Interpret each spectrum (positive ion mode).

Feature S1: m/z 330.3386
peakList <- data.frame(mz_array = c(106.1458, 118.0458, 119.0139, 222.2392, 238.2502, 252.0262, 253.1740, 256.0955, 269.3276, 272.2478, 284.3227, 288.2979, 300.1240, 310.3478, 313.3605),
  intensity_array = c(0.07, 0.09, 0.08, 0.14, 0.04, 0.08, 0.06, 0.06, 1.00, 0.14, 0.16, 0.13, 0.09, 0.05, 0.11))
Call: Best ion formula, uncertain: C20H44NO2+. RT 776 s.

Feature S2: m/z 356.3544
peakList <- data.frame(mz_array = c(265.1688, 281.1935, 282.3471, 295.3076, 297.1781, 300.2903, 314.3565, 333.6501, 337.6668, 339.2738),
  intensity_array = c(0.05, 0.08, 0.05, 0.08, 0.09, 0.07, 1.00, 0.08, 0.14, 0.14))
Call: Composition C22H46NO2+; not identified further. RT 771 s.

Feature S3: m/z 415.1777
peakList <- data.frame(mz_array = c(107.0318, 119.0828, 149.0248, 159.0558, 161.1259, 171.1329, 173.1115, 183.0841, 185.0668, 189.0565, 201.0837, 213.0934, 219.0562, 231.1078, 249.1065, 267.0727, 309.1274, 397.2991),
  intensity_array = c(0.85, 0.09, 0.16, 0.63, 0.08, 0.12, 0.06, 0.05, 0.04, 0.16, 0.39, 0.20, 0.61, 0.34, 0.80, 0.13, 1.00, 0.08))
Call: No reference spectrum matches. Formula: undetermined. By mass alone: 159.0558 C9H7N2O+, 119.0828 C4H11N2O2+. RT 791 s.

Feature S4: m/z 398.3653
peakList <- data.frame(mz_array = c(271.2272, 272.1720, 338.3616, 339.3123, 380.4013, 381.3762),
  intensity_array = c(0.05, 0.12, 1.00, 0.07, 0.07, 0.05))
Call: Best ion formula, uncertain: C24H48NO3+. This scan alone may not settle the call. RT 786 s.

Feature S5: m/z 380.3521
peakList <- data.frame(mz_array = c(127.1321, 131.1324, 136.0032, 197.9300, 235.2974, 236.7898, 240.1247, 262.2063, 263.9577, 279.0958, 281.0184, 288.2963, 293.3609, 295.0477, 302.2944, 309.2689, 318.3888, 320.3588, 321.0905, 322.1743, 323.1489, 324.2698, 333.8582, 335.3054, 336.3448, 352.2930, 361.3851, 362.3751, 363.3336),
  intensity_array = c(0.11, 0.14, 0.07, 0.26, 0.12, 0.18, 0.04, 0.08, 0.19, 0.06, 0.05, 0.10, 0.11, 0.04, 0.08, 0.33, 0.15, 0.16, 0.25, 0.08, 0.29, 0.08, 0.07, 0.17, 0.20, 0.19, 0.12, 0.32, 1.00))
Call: Best ion formula, uncertain: C22H47NNaO2+. Another ion of the same compound would help confirm this. Some main peaks are unassigned, so the spectrum may be mixed. RT 780 s.

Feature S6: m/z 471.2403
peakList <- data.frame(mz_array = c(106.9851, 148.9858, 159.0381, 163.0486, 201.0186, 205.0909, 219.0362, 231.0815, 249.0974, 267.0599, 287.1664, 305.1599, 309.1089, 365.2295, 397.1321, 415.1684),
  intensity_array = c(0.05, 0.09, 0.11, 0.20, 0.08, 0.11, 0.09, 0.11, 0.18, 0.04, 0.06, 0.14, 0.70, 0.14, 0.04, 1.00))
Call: Composition C27H35O7+; not identified further. This scan alone may not settle the call. Some main peaks are unassigned, so the spectrum may be mixed. RT 795 s.

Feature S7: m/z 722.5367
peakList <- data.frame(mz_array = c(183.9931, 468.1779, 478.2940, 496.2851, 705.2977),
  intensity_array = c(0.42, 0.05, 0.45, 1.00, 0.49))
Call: Best ion formula, uncertain: C38H77NO9P+. This scan alone may not settle the call. Some main peaks are unassigned, so the spectrum may be mixed. RT 793 s.

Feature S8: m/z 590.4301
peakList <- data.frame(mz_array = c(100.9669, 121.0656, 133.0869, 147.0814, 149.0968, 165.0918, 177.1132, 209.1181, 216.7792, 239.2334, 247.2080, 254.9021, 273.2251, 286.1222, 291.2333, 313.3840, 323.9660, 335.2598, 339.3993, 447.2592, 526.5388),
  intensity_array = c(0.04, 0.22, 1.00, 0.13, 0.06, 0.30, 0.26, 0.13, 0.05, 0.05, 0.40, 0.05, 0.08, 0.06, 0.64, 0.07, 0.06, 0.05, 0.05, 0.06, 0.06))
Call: Tentatively CCCCCCCCCc1ccc(OCCOCCOCCOCCOCCOCCOCCOCCO)cc1 or a related isomer (C31H56O9, [M+NH4]+). Confidence 0.52. RT 769 s.
Peak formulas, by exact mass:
- 121.0656 C8H9O+
- 147.0814 C10H11O+
- 149.0968 C10H13O+
- 165.0918 C10H13O2+
- 209.1181 C12H17O3+
- 247.2080 C17H27O+
- 291.2333 C19H31O2+
Ranked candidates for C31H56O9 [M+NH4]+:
- CCCCCCCCCc1ccc(OCCOCCOCCOCCOCCOCCOCCOCCO)cc1: 0.34
- CCC(C)CCC(CC)c1ccc(OCCOCCOCCOCCOCCOCCOCCOCCO)cc1: 0.04
- CCCCCCC(C)(C)c1ccc(OCCOCCOCCOCCOCCOCCOCCOCCO)cc1: 0.04
- CCCCC(CCCC)c1ccc(OCCOCCOCCOCCOCCOCCOCCOCCO)cc1: 0.03
- other: 0.55

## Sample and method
Source: Homo sapiens
Mass spectrometer: LTQ Orbitrap Velos
Treatment: viral protein ORF3a plasmid
Material: cells
Strain: HEK293T
Time: 48 h
Data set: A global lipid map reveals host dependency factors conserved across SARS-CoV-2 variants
